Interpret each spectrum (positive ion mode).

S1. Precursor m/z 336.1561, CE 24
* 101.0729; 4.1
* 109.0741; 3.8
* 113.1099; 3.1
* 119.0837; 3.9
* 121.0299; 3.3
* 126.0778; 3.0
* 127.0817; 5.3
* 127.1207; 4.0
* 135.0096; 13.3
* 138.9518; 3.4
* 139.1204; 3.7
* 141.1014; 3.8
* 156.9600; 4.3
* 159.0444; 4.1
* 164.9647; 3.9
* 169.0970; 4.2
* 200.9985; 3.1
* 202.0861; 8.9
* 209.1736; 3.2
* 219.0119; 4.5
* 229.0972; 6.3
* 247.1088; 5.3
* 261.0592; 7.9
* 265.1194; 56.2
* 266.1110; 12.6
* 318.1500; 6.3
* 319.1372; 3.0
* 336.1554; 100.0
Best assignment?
Small ions: 141.1014 C7H13N2O+. Formula: undetermined. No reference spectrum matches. Elutes at 862 s.

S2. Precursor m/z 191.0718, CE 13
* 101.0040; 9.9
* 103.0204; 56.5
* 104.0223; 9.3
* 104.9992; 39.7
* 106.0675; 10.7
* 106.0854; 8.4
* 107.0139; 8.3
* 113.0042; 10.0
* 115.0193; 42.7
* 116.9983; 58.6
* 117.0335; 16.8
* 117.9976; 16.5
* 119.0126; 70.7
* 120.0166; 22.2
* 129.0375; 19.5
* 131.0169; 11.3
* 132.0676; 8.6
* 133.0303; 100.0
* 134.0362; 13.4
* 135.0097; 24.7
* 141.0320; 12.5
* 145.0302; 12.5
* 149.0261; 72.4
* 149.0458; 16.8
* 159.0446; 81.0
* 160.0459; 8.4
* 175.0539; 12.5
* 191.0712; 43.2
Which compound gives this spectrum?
Neutral losses: CH4O to 159.0446, C3H6 to 149.0261, C2H6O to 145.0302, C4H8 to 135.0097. Formula: undetermined. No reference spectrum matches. Elutes at 862 s.

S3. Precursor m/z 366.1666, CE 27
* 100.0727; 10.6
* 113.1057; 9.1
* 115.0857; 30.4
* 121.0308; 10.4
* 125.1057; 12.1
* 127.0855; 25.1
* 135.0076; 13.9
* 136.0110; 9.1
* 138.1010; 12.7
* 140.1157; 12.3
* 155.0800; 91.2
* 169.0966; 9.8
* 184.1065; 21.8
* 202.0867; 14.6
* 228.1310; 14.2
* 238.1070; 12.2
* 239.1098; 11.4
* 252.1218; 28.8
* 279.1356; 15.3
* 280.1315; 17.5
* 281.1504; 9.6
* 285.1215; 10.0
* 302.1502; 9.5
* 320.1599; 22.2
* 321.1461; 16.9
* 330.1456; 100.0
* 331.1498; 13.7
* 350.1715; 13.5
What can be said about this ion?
Neutral losses: 2 H2O to 330.1456, CH3NO to 321.1461, CH2O2 to 320.1599. Small ions: 155.0800 C7H11N2O2+, 138.1010 C7H12N3+, 127.0855 C6H11N2O+, 125.1057 C7H13N2+, 115.0857 C5H11N2O+, 113.1057 C6H13N2+. Formula candidates: C14H28N3O6S+, score 0.33. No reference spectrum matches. Elutes at 862 s.

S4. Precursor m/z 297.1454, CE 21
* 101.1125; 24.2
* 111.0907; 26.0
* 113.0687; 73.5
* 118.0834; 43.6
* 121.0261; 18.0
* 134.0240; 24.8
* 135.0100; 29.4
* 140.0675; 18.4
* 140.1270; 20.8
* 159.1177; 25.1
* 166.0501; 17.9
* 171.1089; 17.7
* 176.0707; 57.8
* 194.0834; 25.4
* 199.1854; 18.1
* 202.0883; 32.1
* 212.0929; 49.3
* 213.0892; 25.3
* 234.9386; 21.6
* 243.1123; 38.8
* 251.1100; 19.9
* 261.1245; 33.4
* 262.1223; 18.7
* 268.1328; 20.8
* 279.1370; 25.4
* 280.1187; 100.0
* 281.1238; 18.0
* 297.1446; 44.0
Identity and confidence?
Neutral losses: NH3 to 280.1187, 2 H2O to 261.1245. Small ions: 111.0907 C6H11N2+. Formula: undetermined. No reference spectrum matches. Elutes at 865 s.

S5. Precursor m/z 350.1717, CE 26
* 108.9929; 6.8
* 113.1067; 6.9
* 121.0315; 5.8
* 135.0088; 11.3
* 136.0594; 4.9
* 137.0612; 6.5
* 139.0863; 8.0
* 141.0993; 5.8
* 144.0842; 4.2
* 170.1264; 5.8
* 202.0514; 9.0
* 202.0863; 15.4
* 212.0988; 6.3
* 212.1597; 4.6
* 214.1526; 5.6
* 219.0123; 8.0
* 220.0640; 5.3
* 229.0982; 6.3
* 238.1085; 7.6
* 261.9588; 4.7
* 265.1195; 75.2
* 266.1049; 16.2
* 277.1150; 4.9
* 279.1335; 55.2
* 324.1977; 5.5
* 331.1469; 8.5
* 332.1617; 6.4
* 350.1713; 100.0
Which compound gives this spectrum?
Reads as iron adduct ion (FeC15H34O5+). Elutes at 865 s.

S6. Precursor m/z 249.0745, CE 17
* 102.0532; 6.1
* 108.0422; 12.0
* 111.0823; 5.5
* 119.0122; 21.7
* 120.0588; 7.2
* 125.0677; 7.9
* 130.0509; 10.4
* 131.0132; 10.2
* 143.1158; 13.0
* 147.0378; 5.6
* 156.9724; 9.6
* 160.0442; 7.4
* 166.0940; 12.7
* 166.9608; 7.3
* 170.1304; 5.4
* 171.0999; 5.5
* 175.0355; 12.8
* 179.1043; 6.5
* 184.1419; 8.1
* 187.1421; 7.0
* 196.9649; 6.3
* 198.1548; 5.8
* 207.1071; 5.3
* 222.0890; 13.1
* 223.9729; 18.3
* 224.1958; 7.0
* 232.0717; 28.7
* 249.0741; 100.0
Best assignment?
Small ions: 171.0999 C9H15O3+. Formula: undetermined. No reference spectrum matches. Elutes at 865 s.

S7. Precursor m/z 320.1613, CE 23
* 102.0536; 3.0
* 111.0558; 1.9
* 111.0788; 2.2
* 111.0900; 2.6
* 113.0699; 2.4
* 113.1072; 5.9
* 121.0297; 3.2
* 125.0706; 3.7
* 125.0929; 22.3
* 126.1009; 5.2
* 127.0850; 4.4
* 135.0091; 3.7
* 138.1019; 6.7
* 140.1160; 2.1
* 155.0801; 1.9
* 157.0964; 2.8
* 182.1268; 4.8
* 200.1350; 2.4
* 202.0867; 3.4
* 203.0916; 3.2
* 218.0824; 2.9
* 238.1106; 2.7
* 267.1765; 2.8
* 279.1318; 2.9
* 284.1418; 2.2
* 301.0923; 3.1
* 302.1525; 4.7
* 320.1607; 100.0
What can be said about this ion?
Small ions: 155.0801 C7H11N2O2+, 127.0850 C6H11N2O+, 126.1009 C6H12N3+, 113.0699 C5H9N2O+, 102.0536 C4H8NO2+. Formula: undetermined. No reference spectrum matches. Elutes at 866 s.

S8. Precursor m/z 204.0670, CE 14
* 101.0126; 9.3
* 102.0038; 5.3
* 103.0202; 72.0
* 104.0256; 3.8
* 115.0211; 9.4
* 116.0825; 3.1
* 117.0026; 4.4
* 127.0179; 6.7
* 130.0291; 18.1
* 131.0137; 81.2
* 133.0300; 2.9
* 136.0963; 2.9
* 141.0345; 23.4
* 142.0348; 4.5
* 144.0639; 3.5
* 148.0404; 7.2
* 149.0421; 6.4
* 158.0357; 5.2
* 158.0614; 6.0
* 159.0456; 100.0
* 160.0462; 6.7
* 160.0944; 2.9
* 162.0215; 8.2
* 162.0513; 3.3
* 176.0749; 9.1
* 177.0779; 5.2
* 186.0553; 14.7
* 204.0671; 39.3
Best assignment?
Neutral losses: H2O to 186.0553, CH3NO to 159.0456. Formula: undetermined. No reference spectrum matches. Elutes at 868 s.

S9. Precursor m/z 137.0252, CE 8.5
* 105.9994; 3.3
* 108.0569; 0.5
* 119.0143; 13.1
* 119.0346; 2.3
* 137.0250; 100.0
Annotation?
Neutral losses: H2O to 119.0143. Likely formula C4H8O3S ([M+H]+, ion C4H9O3S+). Elutes at 868 s.

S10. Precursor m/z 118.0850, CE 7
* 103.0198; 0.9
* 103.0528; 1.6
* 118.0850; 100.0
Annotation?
The ion is C5H12NO2+. A better scan would help confirm this. Elutes at 868 s.

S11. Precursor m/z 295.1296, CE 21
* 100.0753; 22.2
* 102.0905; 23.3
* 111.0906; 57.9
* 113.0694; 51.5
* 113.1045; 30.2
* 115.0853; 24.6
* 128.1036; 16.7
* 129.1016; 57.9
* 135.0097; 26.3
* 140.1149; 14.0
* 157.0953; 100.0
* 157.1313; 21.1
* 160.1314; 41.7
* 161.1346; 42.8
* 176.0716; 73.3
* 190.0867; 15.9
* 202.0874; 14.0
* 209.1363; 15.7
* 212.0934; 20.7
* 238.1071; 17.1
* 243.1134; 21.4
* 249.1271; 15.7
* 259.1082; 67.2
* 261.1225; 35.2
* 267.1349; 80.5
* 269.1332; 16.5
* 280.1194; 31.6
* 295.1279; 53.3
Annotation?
Neutral losses: CO to 267.1349, 2 H2O to 259.1082. Small ions: 160.1314 C8H18NO2+, 129.1016 C6H13N2O+, 115.0853 C5H11N2O+, 113.0694 C5H9N2O+, 111.0906 C6H11N2+, 102.0905 C5H12NO+, 100.0753 C5H10NO+. Formula: undetermined. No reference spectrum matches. Elutes at 868 s.

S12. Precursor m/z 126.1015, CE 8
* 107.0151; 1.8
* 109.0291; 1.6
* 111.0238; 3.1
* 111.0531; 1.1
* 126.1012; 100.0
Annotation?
Tentative composition C6H12N3+. Elutes at 869 s.

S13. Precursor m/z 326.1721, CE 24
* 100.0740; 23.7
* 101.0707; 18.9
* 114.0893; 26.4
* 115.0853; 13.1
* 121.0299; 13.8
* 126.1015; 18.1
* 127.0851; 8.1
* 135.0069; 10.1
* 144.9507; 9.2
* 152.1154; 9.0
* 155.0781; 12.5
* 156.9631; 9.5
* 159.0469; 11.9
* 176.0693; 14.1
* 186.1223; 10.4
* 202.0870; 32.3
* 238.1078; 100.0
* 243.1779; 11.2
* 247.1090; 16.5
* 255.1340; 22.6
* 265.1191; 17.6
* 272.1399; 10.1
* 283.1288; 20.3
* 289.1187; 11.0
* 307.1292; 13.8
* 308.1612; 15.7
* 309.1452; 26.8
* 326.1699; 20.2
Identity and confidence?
Neutral losses: NH3 to 309.1452, H2O to 308.1612, 3 H2O to 272.1399. Small ions: 127.0851 C6H11N2O+, 126.1015 C6H12N3+, 115.0853 C5H11N2O+. Formula: undetermined. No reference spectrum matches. Elutes at 870 s.

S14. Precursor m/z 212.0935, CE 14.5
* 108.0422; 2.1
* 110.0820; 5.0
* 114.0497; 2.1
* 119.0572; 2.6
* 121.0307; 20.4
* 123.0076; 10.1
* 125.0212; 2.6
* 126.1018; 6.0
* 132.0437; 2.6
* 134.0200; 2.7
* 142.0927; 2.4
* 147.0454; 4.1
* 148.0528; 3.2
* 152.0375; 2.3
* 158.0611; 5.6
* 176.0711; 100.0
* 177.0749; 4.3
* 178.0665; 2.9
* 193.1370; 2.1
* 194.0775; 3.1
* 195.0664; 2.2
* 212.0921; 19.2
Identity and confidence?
Neutral losses: C3H9NO2 to 121.0307. Small ions: 126.1018 C6H12N3+. Formula: undetermined. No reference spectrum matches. Elutes at 871 s.

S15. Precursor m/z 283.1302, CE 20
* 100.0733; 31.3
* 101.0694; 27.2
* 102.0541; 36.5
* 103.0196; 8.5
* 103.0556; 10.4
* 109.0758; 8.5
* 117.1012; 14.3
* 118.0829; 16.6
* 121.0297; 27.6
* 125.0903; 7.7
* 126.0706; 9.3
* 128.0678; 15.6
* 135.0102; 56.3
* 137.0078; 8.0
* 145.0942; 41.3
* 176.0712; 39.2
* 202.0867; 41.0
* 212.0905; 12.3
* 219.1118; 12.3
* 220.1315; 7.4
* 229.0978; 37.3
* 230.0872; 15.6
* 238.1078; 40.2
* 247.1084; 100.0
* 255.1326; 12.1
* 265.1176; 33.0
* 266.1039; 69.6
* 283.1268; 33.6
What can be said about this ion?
Neutral losses: NH3 to 266.1039, 2 H2O to 247.1084, CH3NO to 238.1078, 3 H2O to 229.0978. Small ions: 117.1012 C5H13N2O+, 102.0541 C4H8NO2+. Formula candidates: C10H23N2O5S+, score 0.29. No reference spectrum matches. Elutes at 871 s.

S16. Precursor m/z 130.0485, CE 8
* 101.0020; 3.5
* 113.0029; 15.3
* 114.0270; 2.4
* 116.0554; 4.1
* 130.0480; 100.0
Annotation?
Tentative composition C5H8NO3+. Another ion of the same compound would help confirm this. Elutes at 872 s.

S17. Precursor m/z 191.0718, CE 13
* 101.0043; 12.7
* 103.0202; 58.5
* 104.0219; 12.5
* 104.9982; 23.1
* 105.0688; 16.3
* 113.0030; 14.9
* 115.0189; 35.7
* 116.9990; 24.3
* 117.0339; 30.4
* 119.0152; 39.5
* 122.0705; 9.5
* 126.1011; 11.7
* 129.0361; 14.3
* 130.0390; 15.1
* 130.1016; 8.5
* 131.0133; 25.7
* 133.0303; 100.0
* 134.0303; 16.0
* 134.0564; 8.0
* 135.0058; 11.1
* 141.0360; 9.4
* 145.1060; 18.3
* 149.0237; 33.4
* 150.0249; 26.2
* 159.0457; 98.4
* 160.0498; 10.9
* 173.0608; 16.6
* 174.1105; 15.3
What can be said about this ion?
Neutral losses: H2O to 173.0608, CH4O to 159.0457. Formula candidates: C8H15O3S+, score 0.76. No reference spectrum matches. Elutes at 872 s.

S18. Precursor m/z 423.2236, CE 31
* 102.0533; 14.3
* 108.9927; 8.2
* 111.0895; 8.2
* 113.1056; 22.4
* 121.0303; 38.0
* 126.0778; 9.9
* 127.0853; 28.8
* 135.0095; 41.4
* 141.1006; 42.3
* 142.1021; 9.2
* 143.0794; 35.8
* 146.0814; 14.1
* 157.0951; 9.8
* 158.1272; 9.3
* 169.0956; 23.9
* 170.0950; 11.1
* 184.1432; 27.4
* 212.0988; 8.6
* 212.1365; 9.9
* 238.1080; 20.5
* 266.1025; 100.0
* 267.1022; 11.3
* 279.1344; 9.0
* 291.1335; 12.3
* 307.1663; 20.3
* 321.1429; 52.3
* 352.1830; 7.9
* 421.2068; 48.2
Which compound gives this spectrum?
Small ions: 170.0950 C12H12N+, 169.0956 C8H13N2O2+, 158.1272 C7H16N3O+, 141.1006 C7H13N2O+, 127.0853 C6H11N2O+. Formula: undetermined. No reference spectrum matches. Elutes at 873 s.

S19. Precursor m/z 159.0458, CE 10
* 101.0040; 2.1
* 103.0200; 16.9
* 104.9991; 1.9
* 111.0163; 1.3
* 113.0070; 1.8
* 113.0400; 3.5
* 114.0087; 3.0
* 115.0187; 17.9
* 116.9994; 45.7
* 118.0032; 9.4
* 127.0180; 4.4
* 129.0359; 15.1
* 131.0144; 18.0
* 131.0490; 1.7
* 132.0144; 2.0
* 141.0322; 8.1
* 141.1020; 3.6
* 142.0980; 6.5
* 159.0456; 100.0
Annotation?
Neutral losses: C2H4 to 131.0144, CH2O to 129.0359, C3H6 to 116.9994. Formula: undetermined. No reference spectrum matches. Elutes at 875 s.

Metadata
Organism or sample type: Homo sapiens
Mass spectrometer: Agilent 6550 QTOF
Method: HILIC positive mode
Material: follicular fluid
Run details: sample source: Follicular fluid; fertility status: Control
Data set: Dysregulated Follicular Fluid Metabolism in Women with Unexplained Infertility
